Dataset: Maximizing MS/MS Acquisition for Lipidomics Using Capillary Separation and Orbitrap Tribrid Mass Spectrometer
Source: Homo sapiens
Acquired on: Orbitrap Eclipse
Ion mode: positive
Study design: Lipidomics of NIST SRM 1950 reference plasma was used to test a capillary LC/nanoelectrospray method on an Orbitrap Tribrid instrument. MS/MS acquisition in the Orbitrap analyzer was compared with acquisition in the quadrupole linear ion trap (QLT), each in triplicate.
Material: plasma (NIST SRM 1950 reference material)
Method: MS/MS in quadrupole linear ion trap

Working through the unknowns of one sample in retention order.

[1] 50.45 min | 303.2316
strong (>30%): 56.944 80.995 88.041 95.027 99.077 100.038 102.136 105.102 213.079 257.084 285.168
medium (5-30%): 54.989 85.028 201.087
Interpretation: Ion formula probably C20H31O2+. Much of the strong signal is not assigned to this ion.

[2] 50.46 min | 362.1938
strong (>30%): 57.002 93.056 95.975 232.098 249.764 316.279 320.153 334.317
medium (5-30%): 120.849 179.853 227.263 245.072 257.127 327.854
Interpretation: Ion formula probably C18H29NNaO5+. Another ion of the same compound would help confirm this.

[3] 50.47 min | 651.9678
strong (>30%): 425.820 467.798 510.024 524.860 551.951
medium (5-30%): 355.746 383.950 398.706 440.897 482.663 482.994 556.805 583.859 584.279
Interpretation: Reads as inorganic or metal-containing ion. (p = 0.65)

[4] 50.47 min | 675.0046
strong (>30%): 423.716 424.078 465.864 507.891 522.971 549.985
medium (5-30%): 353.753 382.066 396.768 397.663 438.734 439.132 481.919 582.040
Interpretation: Reads as inorganic or metal-containing ion. (p = 0.65)

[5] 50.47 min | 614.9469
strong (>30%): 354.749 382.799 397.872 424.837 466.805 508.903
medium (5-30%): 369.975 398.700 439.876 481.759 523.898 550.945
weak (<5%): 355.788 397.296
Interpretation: Reads as inorganic or metal-containing ion. (p = 0.65)

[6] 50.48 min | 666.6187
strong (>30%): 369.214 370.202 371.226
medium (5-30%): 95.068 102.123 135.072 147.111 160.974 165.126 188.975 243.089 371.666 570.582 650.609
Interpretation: Ion formula probably C45H80NO2+. Much of the strong signal is not assigned to this ion.

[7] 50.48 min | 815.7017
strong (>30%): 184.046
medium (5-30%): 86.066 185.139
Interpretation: Ion formula probably C47H96N2O6P+. A better scan would help confirm this.

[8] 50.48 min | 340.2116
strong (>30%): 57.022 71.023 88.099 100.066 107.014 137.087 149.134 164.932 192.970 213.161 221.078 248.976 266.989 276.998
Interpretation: Ion formula probably C18H30NO5+.

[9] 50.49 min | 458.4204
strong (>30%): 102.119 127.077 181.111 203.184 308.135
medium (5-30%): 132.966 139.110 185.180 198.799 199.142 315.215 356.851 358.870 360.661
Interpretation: No formula scored well. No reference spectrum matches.

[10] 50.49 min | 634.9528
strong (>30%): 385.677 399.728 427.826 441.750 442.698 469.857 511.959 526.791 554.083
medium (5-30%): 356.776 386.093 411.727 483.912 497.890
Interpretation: Reads as inorganic or metal-containing ion. (p = 0.65)

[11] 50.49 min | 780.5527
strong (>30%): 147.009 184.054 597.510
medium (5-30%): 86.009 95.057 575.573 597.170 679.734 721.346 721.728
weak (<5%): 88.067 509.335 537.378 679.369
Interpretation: Ion formula probably C44H79NO8P+.

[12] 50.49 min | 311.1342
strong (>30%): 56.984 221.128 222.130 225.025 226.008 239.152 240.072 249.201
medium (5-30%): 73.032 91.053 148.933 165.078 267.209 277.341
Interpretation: Reads as siloxane background ion. A better scan would help confirm this. (p = 0.93)

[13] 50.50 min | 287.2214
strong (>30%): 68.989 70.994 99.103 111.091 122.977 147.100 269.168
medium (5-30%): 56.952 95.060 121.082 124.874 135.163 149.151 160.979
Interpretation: No formula scored well. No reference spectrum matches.

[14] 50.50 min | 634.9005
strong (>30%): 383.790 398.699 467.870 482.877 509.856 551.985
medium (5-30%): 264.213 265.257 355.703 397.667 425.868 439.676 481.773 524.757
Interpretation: Reads as inorganic or metal-containing ion. (p = 0.65)

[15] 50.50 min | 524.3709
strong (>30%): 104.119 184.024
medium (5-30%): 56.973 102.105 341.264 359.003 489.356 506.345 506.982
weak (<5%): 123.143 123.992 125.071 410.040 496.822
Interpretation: Ion formula probably C26H55NO7P+.

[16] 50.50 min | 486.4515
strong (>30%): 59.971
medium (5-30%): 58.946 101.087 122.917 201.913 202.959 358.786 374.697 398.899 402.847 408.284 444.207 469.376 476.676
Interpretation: Ion formula probably C29H60NO4+. Much of the strong signal is not assigned to this ion.

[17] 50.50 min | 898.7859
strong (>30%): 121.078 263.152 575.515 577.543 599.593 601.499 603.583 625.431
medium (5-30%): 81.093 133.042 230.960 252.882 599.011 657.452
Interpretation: Ion formula C57H104NO6+; adduct and structure open. Much of the strong signal is not assigned to this ion.

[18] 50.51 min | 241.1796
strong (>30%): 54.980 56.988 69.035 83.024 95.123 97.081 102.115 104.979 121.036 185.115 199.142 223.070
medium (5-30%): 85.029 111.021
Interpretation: No formula scored well. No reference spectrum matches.

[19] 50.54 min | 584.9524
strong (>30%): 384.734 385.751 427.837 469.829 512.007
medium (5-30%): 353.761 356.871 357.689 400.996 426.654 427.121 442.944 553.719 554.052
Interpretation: Reads as inorganic or metal-containing ion. (p = 0.65)

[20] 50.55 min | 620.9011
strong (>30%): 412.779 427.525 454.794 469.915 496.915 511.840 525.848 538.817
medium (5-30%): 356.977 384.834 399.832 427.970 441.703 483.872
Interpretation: Reads as inorganic or metal-containing ion. (p = 0.65)

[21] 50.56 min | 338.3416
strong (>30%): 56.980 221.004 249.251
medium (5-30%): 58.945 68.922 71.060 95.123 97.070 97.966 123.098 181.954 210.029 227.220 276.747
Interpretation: No formula scored well. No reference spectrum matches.

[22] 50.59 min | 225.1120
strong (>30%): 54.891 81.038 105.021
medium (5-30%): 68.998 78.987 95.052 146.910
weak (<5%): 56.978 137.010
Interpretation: Ion formula C12H17O4+; adduct and structure open. A better scan would help confirm this. Much of the strong signal is not assigned to this ion.

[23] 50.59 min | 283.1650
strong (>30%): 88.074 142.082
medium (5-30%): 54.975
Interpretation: Ion formula probably C14H23N2O4+. A better scan would help confirm this. Much of the strong signal is not assigned to this ion.

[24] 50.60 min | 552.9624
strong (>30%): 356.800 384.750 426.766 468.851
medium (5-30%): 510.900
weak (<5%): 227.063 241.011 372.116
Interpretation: Reads as inorganic or metal-containing ion. (p = 0.65)

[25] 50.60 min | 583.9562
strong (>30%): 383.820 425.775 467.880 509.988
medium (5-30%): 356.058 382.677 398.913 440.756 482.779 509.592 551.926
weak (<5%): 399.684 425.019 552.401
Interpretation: Reads as inorganic or metal-containing ion. (p = 0.65)

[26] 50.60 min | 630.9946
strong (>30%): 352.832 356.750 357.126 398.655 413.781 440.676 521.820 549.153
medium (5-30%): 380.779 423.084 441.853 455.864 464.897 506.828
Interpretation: Reads as inorganic or metal-containing ion. (p = 0.65)

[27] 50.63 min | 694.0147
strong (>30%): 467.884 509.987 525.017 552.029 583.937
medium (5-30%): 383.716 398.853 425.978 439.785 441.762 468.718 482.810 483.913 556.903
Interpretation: Reads as inorganic or metal-containing ion. (p = 0.65)

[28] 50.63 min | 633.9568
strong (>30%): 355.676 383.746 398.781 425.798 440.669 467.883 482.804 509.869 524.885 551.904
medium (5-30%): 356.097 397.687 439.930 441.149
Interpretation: Reads as inorganic or metal-containing ion. (p = 0.65)

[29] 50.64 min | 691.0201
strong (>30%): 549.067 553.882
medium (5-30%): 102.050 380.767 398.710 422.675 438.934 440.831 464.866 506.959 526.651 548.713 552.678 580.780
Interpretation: Reads as inorganic or metal-containing ion. (p = 0.65)
